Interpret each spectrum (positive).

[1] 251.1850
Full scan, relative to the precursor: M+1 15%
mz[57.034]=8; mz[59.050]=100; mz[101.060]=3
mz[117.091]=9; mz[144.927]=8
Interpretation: [M+H]+ of C12H26O5; a weak lead is Tetrapropylene glycol, CC(O)COC(C)COC(C)COC(C)CO or something close to it. Class: Organooxygen compounds. (p = 0.51). RT 80 s. CE 35.
Peaks: 57.034: C3H5O+; 59.050: C3H7O+; 117.091: C6H13O2+
Possible structures for C12H26O5 [M+H]+ (probability): Tetrapropylene glycol, CC(O)COC(C)COC(C)COC(C)CO, p=32%; CC(O)COCC(C)OC(C)COCC(C)O, p=7%; 1-[2-[2-(2-hydroxypropoxy)propoxy]propoxy]propan-2-ol, CC(O)COCC(C)OCC(C)OCC(C)O, p=6%; 3-[3-[3-(3-hydroxypropoxy)propoxy]propoxy]propan-1-ol, OCCCOCCCOCCCOCCCO, p=4%; something else, p=51%

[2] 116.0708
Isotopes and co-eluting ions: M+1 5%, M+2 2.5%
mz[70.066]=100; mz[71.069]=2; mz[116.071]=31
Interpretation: Likely Proline, O=C(O)C1CCCN1 or a close isomer (C5H9NO2, [M+H]+). Class: Carboxylic acids and derivatives. (p = 0.85). RT 353 s. CE 35.
Peaks: 70.066: C4H8N+ (loss of CH2O2); 116.071: precursor
Possible structures for C5H9NO2 [M+H]+ (probability): Proline, O=C(O)C1CCCN1, p=46%; something else, p=54%

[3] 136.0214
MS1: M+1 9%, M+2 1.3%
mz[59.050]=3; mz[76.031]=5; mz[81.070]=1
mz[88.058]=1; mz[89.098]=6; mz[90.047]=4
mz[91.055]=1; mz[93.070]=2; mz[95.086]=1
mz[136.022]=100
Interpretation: Tentative composition C7H6NS+. This spectrum alone may not be enough to confirm it. RT 393 s. CE 35.

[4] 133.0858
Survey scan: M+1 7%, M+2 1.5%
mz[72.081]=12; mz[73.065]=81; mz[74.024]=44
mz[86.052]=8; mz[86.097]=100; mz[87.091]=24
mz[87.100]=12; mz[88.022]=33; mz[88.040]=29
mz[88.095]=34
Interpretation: Losses from the precursor: C2H4O2 to 73.065. By mass alone: 88.040 C3H6NO2+, 74.024 C2H4NO2+, 73.065 C4H9O+. RT 398 s. CE 35.

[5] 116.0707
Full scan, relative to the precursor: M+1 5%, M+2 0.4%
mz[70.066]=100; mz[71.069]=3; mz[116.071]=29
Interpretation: Composition C5H10NO2+; not identified further. Class: Carboxylic acids and derivatives. Possibly formed in the source. (p = 1.00). RT 420 s. CE 35.
Peaks: 70.066: C4H8N+ (loss of CH2O2); 116.071: precursor

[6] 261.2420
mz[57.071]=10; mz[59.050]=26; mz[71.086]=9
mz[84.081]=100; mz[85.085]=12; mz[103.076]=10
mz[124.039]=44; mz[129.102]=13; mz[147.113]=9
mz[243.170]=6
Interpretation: By mass alone: 103.076 C5H11O2+, 71.086 C5H11+. The spectrum may be mixed. RT 446 s. CE 35.

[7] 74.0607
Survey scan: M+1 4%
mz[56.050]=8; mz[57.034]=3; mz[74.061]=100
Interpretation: Tentative composition C3H8NO+. (p = 0.89). RT 481 s. CE 35.
Peaks: 56.050: C3H6N+ (loss of H2O); 57.034: C3H5O+ (loss of NH3); 74.061: precursor
Possible structures for C3H7NO [M+H]+ (probability): 2-aminoprop-2-en-1-ol, C=C(N)CO, p=15%; N-Methylacetamide, CNC(C)=O, p=11%; Propanamide, CCC(N)=O, p=9%; 3-aminoprop-2-en-1-ol, NC=CCO, p=8%; Aminoacetone, CC(=O)CN, p=7%; something else, p=50%

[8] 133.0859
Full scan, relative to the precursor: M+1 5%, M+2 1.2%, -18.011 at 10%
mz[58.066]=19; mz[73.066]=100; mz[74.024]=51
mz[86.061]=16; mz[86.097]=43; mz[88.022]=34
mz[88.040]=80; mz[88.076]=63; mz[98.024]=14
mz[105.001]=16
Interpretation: Losses from the precursor: C2H4O2 to 73.066. By mass alone: 88.076 C4H10NO+, 88.040 C3H6NO2+, 86.061 C4H8NO+, 74.024 C2H4NO2+, 73.066 C4H9O+. RT 484 s. CE 35.

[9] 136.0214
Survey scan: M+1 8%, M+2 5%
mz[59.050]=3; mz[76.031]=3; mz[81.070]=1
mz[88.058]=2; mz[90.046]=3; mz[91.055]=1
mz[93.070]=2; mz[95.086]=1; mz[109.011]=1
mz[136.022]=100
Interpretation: Tentative composition C7H6NS+. This spectrum alone may not be enough to confirm it. RT 531 s. CE 35.

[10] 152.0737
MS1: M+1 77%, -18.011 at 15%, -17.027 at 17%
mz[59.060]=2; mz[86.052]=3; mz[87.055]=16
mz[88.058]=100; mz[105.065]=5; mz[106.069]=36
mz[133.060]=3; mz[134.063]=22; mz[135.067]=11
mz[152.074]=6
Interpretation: Losses from the precursor: H2O to 134.063, CH2O2 to 106.069, CH2O2 + H2O to 88.058. RT 583 s. CE 35.

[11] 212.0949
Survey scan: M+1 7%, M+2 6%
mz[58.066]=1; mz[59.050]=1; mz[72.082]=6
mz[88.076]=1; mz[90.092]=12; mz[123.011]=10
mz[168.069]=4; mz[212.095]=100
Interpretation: Composition C7H18NO4S+; not identified further. Class: Organic sulfonic acids and derivatives. (p = 1.00). RT 749 s. CE 35.
Peaks: 58.066: C3H8N+; 59.050: C3H7O+; 72.082: C4H10N+; 88.076: C4H10NO+; 90.092: C4H12NO+; 123.011: C3H7O3S+ (loss of C4H11NO); 168.069: C5H14NO3S+ (loss of C2H4O); 212.095: precursor
Possible structures for C7H17NO4S [M+H]+ (probability): C[N+](C)(CCO)CCCS(=O)(=O)[O-], p=30%; something else, p=70%

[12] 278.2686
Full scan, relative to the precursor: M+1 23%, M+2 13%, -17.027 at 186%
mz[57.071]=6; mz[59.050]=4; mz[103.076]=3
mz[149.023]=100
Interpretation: Composition C15H36NO3+; not identified further. Another ion of the same compound would help confirm this. RT 756 s. CE 35.

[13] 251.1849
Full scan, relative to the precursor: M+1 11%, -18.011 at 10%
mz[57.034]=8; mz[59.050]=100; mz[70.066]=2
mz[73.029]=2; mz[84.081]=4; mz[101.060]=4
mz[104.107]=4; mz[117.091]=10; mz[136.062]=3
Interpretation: [M+H]+ of C12H26O5; a weak lead is Tetrapropylene glycol, CC(O)COC(C)COC(C)COC(C)CO or something close to it. Class: Organooxygen compounds. (p = 0.51). RT 789 s. CE 35.
Peaks: 57.034: C3H5O+; 59.050: C3H7O+; 101.060: C5H9O2+; 117.091: C6H13O2+
Possible structures for C12H26O5 [M+H]+ (probability): Tetrapropylene glycol, CC(O)COC(C)COC(C)COC(C)CO, p=32%; CC(O)COCC(C)OC(C)COCC(C)O, p=7%; 1-[2-[2-(2-hydroxypropoxy)propoxy]propoxy]propan-2-ol, CC(O)COCC(C)OCC(C)OCC(C)O, p=6%; 3-[3-[3-(3-hydroxypropoxy)propoxy]propoxy]propan-1-ol, OCCCOCCCOCCCOCCCO, p=4%; something else, p=51%

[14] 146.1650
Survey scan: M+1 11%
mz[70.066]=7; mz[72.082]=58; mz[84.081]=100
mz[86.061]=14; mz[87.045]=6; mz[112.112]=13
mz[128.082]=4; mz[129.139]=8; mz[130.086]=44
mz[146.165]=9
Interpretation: Composition C7H20N3+; not identified further. Some main peaks are unassigned, so the spectrum may be mixed. RT 936 s. CE 35.

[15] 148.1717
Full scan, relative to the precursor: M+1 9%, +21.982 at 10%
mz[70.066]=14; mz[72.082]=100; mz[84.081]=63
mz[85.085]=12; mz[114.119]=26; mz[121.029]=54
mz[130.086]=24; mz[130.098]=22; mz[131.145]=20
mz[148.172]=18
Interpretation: Composition C7H20N3+; not identified further. The selected precursor is its M+2 isotope peak. RT 942 s. CE 35.

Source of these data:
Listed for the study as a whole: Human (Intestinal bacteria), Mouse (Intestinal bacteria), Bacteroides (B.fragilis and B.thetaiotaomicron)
Instrument: Thermo Q-Exactive HF
Treatment: 13C-labelled inulin tracer
Material: microbial cells
Time: 24 h
Method: HILIC-HRMS
This injection: sample source: Human feces
Dataset: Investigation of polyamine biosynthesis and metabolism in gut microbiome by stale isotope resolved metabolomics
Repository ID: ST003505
